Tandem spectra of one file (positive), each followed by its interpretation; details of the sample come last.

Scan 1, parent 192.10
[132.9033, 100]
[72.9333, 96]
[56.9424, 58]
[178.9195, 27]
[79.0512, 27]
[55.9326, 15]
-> Likely inorganic or metal-containing ion. Confidence 0.80. tR 9.0 min.

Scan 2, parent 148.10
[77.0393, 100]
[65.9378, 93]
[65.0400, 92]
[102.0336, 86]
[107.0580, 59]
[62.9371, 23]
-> Likely inorganic or metal-containing ion. This scan alone may not settle the call. Confidence 0.77. tR 9.0 min.

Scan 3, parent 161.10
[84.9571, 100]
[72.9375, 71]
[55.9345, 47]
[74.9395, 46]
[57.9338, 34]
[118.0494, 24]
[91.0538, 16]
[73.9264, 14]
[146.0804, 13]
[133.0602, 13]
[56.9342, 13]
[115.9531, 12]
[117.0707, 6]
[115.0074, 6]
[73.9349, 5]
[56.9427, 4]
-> Likely inorganic or metal-containing ion. Confidence 0.80. The spectrum may be mixed. tR 9.1 min.

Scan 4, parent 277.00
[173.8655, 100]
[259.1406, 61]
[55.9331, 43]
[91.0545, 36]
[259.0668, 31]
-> Likely inorganic or metal-containing ion. This scan alone may not settle the call. Confidence 0.78. tR 9.1 min.

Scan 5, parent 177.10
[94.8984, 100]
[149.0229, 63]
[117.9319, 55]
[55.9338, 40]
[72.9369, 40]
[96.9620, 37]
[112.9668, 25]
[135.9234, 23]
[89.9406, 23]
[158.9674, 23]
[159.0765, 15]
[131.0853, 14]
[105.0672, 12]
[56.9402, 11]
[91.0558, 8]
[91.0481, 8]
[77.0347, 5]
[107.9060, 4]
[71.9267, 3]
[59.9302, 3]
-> Likely inorganic or metal-containing ion. This scan alone may not settle the call. Confidence 0.78. tR 9.1 min.

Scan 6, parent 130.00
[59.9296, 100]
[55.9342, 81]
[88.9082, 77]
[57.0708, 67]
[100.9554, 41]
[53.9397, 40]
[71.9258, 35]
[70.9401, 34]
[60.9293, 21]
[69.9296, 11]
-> Likely inorganic or metal-containing ion. Confidence 0.80. tR 9.1 min.

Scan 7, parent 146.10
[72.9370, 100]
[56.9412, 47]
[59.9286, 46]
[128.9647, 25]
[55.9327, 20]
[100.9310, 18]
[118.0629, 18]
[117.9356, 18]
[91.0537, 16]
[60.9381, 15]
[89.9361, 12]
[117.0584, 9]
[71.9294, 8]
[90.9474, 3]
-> Likely inorganic or metal-containing ion. Confidence 0.80. tR 9.0 min.

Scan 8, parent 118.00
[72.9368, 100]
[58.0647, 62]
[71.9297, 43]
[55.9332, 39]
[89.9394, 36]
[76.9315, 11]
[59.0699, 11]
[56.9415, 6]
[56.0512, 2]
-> Likely inorganic or metal-containing ion. Confidence 0.80. tR 9.1 min.

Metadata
Species: Mus musculus
MS platform: ABI Sciex 5600 TripleTOF
Preparation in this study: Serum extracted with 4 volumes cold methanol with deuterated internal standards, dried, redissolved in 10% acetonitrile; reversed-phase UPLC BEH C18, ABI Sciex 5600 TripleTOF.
Sample metadata: genotype: wild type; treatment: PCB126; material: serum; chromatography: Reversed phase; ACQUITY UPLC BEH C18 (100 x 2.1mm,1.7um)
Dataset: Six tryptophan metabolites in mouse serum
